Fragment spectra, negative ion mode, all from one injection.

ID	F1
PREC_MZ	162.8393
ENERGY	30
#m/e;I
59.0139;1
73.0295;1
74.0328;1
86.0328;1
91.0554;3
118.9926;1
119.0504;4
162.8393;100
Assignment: No formula scored well. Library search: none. tR 4.0 min.

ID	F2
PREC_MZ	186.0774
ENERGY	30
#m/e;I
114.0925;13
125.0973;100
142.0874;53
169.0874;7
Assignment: Tentative composition C8H12NO4-. Some main peaks are unassigned, so the spectrum may be mixed. tR 4.0 min.

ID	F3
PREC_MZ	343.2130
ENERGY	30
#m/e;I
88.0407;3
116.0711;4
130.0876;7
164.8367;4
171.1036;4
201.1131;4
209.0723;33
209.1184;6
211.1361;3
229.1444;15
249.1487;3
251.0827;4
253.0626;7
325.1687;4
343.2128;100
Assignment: C18H31O6-; most likely C18H32O6 as [M-H]-. No structure assigned. tR 4.0 min.

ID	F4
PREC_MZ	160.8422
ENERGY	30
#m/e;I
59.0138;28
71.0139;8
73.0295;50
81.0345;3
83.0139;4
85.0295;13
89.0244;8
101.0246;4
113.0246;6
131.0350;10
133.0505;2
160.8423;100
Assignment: No formula scored well. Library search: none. The spectrum may be mixed. tR 4.0 min.

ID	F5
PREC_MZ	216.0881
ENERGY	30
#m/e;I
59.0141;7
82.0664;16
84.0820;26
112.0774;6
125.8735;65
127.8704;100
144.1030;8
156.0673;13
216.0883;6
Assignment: Ion formula C9H14NO5-; adduct and structure open. Some main peaks are unassigned, so the spectrum may be mixed. The spectrum may be mixed. tR 4.0 min.

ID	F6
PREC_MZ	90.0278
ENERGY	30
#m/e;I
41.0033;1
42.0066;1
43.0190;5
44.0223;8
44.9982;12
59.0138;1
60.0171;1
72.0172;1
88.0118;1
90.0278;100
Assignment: Ion formula C3H5O3-; adduct and structure open. The selected precursor is its M+1 isotope peak. (p = 0.98). tR 4.0 min.

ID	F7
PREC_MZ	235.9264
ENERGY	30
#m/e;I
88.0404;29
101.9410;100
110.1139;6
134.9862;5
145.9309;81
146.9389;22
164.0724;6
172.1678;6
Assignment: Likely inorganic or metal-containing ion. (p = 0.80). tR 4.0 min.

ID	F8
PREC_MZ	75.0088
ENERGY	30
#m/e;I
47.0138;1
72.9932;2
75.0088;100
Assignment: Ion formula C2H3O3-; adduct and structure open. May be an in-source fragment. tR 4.0 min.

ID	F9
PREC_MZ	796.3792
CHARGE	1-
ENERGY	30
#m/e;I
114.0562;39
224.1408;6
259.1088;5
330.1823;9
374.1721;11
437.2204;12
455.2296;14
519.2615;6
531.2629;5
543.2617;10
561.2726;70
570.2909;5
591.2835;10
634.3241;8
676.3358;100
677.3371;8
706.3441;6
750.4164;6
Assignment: C40H54N5O12-; most likely C40H55N5O12 as [M-H]-. No structure assigned. (p = 0.75). tR 4.0 min.
Annotated peaks: m/z 114.0562 C5H8NO2-; m/z 224.1408 C11H18N3O2-; m/z 259.1088 C14H15N2O3-; m/z 330.1823 C18H24N3O3-; m/z 374.1721 C19H24N3O5-; m/z 437.2204 C24H29N4O4-; m/z 591.2835 C32H39N4O7-

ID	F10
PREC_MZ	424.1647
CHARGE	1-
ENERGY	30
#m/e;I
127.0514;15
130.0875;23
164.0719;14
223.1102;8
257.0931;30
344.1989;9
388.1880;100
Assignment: Tentative composition C20H27ClN3O5-. (p = 0.51). tR 4.0 min.
Annotated peaks: m/z 127.0514 C5H7N2O2-; m/z 130.0875 C6H12NO2-; m/z 164.0719 C9H10NO2-; m/z 223.1102 C10H20ClO3-; m/z 257.0931 C14H13N2O3-; m/z 344.1989 C19H26N3O3- (CHClO2 lost); m/z 388.1880 C20H26N3O5- (HCl lost)

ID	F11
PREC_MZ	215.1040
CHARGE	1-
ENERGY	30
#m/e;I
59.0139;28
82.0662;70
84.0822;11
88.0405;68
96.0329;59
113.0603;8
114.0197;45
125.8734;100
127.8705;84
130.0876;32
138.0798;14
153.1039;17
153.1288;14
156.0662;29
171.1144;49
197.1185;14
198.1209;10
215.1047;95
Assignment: C9H15N2O4-; most likely C9H16N2O4 as [M-H]-. No structure assigned. Class: Carboxylic acids and derivatives. (p = 0.74) The spectrum may be mixed. tR 4.0 min.
Annotated peaks: m/z 59.0139 C2H3O2-; m/z 82.0662 C5H8N-; m/z 84.0822 C5H10N-; m/z 88.0405 C3H6NO2-; m/z 96.0329 C4H4N2O-•; m/z 113.0603 C6H9O2-; m/z 114.0197 C4H4NO3-; m/z 130.0876 C6H12NO2- (C3H3NO2 lost); m/z 138.0798 C7H10N2O-•; m/z 153.1039 C8H13N2O- (CH2O3 lost); m/z 156.0662 C7H10NO3- (C2H5NO lost); m/z 171.1144 C8H15N2O2- (CO2 lost); m/z 215.1047 precursor
Possible structures for C9H16N2O4 [M-H]- (probability): CC(C)CC(=NO)C(=O)NC(C)C(=O)O (in silico), p=0.15; something else, p=0.85

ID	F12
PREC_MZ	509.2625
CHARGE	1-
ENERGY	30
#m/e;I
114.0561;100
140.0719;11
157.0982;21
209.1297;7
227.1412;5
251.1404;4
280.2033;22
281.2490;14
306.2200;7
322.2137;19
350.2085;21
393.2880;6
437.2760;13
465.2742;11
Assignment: C24H37N4O8-; most likely C24H38N4O8 as [M-H]-. No structure assigned. Class: Carboxylic acids and derivatives. (p = 0.87). tR 4.1 min.
Annotated peaks: m/z 114.0561 C5H8NO2-; m/z 140.0719 C7H10NO2-; m/z 157.0982 C7H13N2O2-; m/z 209.1297 C11H17N2O2-; m/z 251.1404 C13H19N2O3-; m/z 280.2033 C15H26N3O2-; m/z 281.2490 C18H33O2-; m/z 322.2137 C17H28N3O3-; m/z 350.2085 C18H28N3O4-; m/z 393.2880 C21H37N4O3-; m/z 437.2760 C22H37N4O5- (C2O3 lost)

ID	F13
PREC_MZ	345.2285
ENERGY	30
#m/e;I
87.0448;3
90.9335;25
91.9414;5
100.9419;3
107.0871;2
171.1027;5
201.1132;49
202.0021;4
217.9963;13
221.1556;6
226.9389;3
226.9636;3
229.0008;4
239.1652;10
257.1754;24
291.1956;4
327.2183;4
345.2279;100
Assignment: Tentatively the lipid FA 18:1;O4 (C18H34O6, [M-H]-). (p = 0.62). tR 4.1 min.
Annotated peaks: m/z 87.0448 C4H7O2-; m/z 107.0871 C8H11-; m/z 171.1027 C9H15O3-; m/z 201.1132 C10H17O4-; m/z 239.1652 C14H23O3-; m/z 257.1754 C14H25O4- (C4H8O2 lost); m/z 327.2183 C18H31O5- (H2O lost); m/z 345.2279 precursor

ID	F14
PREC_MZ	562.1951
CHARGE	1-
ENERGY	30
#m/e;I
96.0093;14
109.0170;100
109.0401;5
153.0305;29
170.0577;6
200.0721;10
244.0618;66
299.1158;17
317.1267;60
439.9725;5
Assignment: Tentative composition C28H28N5O8-. This ion alone may not settle the call. (p = 0.68). tR 4.1 min.
Annotated peaks: m/z 96.0093 C4H2NO2-; m/z 109.0170 C5H3NO2-•; m/z 109.0401 C5H5N2O-; m/z 153.0305 C6H5N2O3-; m/z 170.0577 C6H8N3O3-; m/z 200.0721 C12H10NO2-; m/z 244.0618 C13H10NO4-; m/z 299.1158 C15H15N4O3-

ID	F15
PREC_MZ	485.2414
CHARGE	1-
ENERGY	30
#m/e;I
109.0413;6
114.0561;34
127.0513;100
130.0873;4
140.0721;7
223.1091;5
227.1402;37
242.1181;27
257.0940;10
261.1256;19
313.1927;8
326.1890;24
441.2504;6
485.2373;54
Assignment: Small ions: 140.0721 C7H10NO2-, 127.0513 C5H7N2O2-, 114.0561 C5H8NO2-. No formula scored well. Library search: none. tR 4.1 min.

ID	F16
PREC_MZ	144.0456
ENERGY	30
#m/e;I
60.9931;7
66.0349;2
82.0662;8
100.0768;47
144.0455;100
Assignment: Tentative composition C9H6NO-. The spectrum may be mixed. tR 4.1 min.

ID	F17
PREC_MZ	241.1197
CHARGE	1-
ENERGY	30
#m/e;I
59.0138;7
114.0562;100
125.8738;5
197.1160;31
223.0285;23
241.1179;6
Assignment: C11H17N2O4-; most likely C11H18N2O4 as [M-H]-. No structure assigned. Class: Carboxylic acids and derivatives. (p = 0.80). tR 4.1 min.
Annotated peaks: m/z 59.0138 C2H3O2-; m/z 114.0562 C5H8NO2-; m/z 241.1179 precursor
Possible structures for C11H18N2O4 [M-H]- (probability): 2-[cyclopropyl(oxan-4-ylcarbamoyl)amino]acetic acid, O=C(O)CN(C(=O)NC1CCOCC1)C1CC1, p=0.04; 2-[cyclopropyl(oxan-3-ylcarbamoyl)amino]acetic acid, O=C(O)CN(C(=O)NC1CCCOC1)C1CC1, p=0.04; CC(=O)NC(C)(C)C(=O)N1CCCC1C(=O)O (in silico), p=0.03; something else, p=0.89

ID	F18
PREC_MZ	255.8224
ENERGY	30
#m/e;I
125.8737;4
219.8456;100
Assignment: Likely inorganic or metal-containing ion. A better scan would help confirm this. (p = 0.78). tR 4.1 min.

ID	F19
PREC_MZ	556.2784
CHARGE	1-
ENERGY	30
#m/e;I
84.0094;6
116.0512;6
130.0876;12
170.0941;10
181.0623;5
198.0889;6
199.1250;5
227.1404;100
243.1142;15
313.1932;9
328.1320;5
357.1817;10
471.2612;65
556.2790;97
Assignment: C28H38N5O7-; most likely C28H39N5O7 as [M-H]-. No structure assigned. (p = 0.84). tR 4.1 min.
Annotated peaks: m/z 84.0094 C3H2NO2-; m/z 116.0512 C8H6N-; m/z 130.0876 C6H12NO2-; m/z 170.0941 C7H12N3O2-; m/z 181.0623 C8H9N2O3-; m/z 198.0889 C8H12N3O3-; m/z 199.1250 C13H15N2-; m/z 227.1404 C11H19N2O3-; m/z 243.1142 C14H15N2O2-; m/z 313.1932 C19H25N2O2-; m/z 357.1817 C20H25N2O4-; m/z 471.2612 C25H35N4O5- (C3H3NO2 lost); m/z 556.2790 precursor
Possible structures for C28H39N5O7 [M-H]- (probability): CC(C)CC(NC(=O)C1CCCN1C(=O)C(Cc1ccccc1)NC(=O)C1CCCN1C(=O)CNC=O)C(=O)O (in silico), p=0.06; CCC(C)C(NC(=O)C1CCCN1C(=O)C(Cc1ccccc1)NC(=O)C1CCCN1C(=O)CNC=O)C(=O)O (in silico), p=0.04; something else, p=0.90

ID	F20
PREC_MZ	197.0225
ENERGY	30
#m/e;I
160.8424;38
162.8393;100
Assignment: Likely inorganic or metal-containing ion. (p = 0.80) The spectrum may be mixed. tR 4.1 min.

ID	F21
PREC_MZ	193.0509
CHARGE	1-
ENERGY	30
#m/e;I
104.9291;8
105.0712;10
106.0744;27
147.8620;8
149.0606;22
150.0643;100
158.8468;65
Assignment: C10H9O4-; most likely C10H10O4 as [M-H]-. No structure assigned. Some main peaks are unassigned, so the spectrum may be mixed. tR 4.1 min.

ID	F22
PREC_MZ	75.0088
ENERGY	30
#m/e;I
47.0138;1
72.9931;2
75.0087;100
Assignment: Ion formula C2H3O3-; adduct and structure open. May be an in-source fragment. tR 4.1 min.

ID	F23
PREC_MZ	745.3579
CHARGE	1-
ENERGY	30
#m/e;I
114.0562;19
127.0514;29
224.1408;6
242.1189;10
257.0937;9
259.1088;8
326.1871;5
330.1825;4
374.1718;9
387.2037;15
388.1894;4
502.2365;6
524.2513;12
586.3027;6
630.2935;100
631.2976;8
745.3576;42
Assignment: C39H49N6O9-; most likely C39H50N6O9 as [M-H]-. No structure assigned. (p = 0.82). tR 4.1 min.
Annotated peaks: m/z 114.0562 C5H8NO2-; m/z 127.0514 C5H7N2O2-; m/z 224.1408 C11H18N3O2-; m/z 242.1189 C15H16NO2-; m/z 257.0937 C14H13N2O3-; m/z 259.1088 C14H15N2O3-; m/z 326.1871 C19H24N3O2-; m/z 330.1825 C18H24N3O3-; m/z 374.1718 C19H24N3O5-; m/z 524.2513 C27H34N5O6-; m/z 630.2935 C34H40N5O7-; m/z 745.3576 precursor

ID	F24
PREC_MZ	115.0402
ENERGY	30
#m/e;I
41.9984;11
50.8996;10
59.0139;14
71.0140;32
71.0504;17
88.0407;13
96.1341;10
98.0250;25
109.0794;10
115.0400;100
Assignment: Ion formula C5H7O3-; adduct and structure open. A better scan would help confirm this. tR 4.1 min.

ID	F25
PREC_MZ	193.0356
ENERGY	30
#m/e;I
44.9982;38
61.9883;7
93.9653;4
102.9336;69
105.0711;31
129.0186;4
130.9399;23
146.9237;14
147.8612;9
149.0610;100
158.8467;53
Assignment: Tentative composition C6H9O7-. Some main peaks are unassigned, so the spectrum may be mixed. The spectrum may be mixed. tR 4.1 min.

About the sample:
Sample origin: Lacticaseibacillus casei
Instrument: Thermo Orbitrap Exploris 120
Preparation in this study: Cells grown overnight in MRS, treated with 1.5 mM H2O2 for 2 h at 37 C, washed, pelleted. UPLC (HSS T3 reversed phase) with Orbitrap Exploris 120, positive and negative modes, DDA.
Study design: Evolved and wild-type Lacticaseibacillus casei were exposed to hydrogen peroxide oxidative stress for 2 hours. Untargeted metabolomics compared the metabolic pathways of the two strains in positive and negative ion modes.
Sample metadata: material: bacterial cells; method: negative ion mode, reversed phase; dose: 1.5 mM; medium: MRS; genotype: evolved strain; treatment: hydrogen peroxide oxidative stress; time: 2 hours
Dataset: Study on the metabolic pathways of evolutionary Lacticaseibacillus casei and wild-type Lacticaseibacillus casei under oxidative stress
